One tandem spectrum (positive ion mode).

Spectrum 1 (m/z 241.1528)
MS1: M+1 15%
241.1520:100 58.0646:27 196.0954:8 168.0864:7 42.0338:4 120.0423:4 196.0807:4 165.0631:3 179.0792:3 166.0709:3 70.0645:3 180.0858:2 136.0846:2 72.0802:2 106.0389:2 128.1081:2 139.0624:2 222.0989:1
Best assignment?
Ion formula probably C12H21N2O3+. A better scan would help confirm this. Retention time: 3.4 min. Energy setting: 20.
Annotated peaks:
  42.0338: C2H4N+
  58.0646: C3H8N+
  70.0645: C4H8N+
  72.0802: C4H10N+
  179.0792: C9H11N2O2+ (C3H10O lost)
  196.0954: C10H14NO3+ (C2H7N lost)
  241.1520: C12H21N2O3+ precursor

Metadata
Species: Homo sapiens
Acquired on: Bruker TIMS tof MS
Preparation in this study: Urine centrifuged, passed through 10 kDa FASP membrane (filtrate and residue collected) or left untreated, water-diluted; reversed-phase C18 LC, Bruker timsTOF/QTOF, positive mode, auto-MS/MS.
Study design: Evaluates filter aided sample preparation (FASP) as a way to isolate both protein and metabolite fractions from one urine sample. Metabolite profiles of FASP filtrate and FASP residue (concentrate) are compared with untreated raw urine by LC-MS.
Material: urine
Extract: FASP residue (concentrate)
Sample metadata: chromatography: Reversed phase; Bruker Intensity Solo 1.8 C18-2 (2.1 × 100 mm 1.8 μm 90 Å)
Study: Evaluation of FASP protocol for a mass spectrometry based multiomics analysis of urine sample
